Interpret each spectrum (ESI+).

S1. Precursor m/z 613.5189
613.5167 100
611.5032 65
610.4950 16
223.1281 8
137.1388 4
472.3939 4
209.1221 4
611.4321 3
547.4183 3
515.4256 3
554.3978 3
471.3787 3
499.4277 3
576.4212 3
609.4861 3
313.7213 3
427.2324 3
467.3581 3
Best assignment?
Best ion formula, uncertain: C40H69O4+. Retention time: 14.2 min.

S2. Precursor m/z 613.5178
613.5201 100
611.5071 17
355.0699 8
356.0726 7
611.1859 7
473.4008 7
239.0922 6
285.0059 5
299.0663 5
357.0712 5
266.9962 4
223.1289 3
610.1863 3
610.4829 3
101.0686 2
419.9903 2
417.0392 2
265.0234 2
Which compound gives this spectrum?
Best ion formula, uncertain: C40H69O4+. A better scan would help confirm this. Retention time: 14.4 min.

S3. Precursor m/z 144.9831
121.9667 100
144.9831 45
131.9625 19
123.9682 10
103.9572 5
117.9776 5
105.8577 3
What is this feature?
Reads as inorganic or metal-containing ion. Estimated probability 0.80. Retention time: 14.4 min.

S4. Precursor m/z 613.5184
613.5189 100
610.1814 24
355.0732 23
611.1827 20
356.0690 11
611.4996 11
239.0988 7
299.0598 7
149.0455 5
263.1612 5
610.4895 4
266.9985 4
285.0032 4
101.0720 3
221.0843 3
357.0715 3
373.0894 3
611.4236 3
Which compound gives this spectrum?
Best ion formula, uncertain: C40H69O4+. A better scan would help confirm this. Retention time: 14.3 min.

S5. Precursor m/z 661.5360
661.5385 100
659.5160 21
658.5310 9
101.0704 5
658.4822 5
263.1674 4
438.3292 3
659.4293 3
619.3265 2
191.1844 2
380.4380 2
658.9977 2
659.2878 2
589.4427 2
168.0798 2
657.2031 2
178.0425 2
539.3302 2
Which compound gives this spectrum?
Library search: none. Formula: undetermined. Low-mass fragments fit 101.0704 C4H9N2O+. Retention time: 14.1 min.

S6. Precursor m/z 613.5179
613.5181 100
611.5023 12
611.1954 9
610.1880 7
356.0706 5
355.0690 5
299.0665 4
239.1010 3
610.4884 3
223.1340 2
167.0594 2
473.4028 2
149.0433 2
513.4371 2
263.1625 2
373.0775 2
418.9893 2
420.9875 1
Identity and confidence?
Best ion formula, uncertain: C40H69O4+. A better scan would help confirm this. Retention time: 14.4 min.

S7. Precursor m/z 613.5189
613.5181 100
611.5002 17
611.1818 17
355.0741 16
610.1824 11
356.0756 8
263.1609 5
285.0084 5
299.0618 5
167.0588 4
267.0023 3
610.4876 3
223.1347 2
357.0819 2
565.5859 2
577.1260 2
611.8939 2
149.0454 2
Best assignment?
Best ion formula, uncertain: C40H69O4+. Retention time: 14.3 min.

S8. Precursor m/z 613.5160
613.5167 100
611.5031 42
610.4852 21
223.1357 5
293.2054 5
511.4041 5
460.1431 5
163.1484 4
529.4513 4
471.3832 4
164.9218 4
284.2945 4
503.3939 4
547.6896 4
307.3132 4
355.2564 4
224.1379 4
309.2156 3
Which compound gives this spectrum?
Best ion formula, uncertain: C40H69O4+. A better scan would help confirm this. Retention time: 14.2 min.

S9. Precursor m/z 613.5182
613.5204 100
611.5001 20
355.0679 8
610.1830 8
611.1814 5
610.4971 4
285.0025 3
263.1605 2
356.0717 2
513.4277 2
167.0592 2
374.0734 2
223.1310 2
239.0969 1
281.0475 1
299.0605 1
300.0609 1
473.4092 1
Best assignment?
Best ion formula, uncertain: C40H69O4+. A better scan would help confirm this. Retention time: 14.5 min.

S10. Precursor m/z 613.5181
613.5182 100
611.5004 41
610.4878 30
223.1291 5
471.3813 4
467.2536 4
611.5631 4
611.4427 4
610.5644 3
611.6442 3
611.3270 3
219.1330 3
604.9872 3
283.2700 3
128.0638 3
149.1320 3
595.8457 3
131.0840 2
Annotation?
Best ion formula, uncertain: C40H69O4+. A better scan would help confirm this. Retention time: 14.2 min.

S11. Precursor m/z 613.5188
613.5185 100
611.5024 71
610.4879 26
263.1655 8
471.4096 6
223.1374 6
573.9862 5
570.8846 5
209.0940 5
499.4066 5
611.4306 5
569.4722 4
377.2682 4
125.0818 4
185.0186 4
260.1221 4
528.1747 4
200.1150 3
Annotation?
Best ion formula, uncertain: C40H69O4+. Retention time: 14.1 min.

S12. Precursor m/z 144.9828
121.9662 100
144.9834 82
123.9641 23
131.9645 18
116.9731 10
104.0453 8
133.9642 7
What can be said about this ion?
Reads as inorganic or metal-containing ion. Estimated probability 0.80. Retention time: 14.4 min.

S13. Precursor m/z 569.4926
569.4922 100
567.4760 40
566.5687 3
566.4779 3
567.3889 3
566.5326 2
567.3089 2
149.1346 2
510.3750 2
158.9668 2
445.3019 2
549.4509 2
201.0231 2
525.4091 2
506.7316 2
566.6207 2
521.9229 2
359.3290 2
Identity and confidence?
Best ion formula, uncertain: C38H65O3+. This ion alone may not settle the call. Retention time: 14.3 min.

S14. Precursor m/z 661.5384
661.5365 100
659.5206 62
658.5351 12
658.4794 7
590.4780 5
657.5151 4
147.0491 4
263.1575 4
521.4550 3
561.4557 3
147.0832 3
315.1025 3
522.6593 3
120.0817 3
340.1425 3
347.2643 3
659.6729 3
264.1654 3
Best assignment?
Best ion formula, uncertain: C39H74NaO6+. This ion alone may not settle the call. Retention time: 14.1 min.

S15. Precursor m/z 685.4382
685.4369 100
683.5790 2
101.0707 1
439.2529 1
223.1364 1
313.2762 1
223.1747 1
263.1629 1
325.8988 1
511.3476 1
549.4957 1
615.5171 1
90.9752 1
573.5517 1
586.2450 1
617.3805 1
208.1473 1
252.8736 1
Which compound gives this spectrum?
Best ion formula, uncertain: C42H63NaO4P+. This ion alone may not settle the call. Retention time: 14.6 min.

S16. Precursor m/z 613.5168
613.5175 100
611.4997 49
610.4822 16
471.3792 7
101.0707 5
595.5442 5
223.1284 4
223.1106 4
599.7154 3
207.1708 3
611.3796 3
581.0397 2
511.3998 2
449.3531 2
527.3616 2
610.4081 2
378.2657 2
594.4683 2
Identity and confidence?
Best ion formula, uncertain: C40H69O4+. A better scan would help confirm this. Retention time: 14.1 min.

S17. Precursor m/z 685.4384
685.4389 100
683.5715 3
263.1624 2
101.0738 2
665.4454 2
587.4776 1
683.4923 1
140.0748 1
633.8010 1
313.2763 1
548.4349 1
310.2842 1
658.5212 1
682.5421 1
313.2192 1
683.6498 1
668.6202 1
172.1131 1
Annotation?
Best ion formula, uncertain: C42H63NaO4P+. This ion alone may not settle the call. Retention time: 14.6 min.

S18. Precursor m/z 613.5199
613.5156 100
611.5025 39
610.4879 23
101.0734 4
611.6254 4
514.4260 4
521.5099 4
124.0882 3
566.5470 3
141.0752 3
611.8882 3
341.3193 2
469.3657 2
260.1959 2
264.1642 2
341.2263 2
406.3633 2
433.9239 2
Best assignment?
Best ion formula, uncertain: C40H69O4+. Retention time: 14.1 min.

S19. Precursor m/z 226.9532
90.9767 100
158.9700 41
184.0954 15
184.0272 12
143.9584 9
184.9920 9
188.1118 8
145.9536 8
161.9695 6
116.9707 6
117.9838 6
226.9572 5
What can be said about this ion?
Reads as inorganic or metal-containing ion. A better scan would help confirm this. Estimated probability 0.78. Retention time: 14.6 min.

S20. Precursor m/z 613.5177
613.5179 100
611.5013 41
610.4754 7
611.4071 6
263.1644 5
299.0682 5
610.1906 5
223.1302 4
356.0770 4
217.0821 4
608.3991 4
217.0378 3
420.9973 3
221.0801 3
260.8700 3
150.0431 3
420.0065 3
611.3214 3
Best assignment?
Best ion formula, uncertain: C40H69O4+. A better scan would help confirm this. Retention time: 14.3 min.

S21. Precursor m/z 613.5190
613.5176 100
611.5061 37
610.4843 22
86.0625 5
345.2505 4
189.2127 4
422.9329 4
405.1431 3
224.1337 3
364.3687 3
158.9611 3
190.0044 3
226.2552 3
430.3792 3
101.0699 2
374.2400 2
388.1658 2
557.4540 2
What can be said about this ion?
Best ion formula, uncertain: C40H69O4+. A better scan would help confirm this. Retention time: 14.2 min.

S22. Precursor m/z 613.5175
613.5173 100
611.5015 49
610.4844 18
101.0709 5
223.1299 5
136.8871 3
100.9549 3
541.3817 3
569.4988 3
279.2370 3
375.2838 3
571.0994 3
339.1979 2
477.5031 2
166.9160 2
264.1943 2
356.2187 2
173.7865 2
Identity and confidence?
Best ion formula, uncertain: C40H69O4+. A better scan would help confirm this. Retention time: 14.1 min.

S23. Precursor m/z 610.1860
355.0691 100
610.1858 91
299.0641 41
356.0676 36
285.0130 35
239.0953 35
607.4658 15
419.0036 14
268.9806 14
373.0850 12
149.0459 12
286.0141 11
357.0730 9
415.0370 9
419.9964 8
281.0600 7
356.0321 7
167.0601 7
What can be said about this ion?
Reads as siloxane background ion. Estimated probability 0.95. Retention time: 14.3 min.

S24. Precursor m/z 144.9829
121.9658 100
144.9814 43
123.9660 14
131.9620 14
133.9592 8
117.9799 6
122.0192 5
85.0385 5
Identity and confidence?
Reads as inorganic or metal-containing ion. Estimated probability 0.80. Retention time: 14.4 min.

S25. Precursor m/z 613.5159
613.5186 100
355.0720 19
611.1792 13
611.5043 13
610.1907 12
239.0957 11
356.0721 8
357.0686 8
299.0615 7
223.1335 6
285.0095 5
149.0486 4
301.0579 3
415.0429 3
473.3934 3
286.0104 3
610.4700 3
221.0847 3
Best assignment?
Best ion formula, uncertain: C40H69O4+. A better scan would help confirm this. Retention time: 14.4 min.

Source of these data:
Sample origin: Mus musculus
Instrument: maXis
Preparation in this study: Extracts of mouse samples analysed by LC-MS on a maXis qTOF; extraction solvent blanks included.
Model: STAM
Genotype: Cd8a knockout
Project: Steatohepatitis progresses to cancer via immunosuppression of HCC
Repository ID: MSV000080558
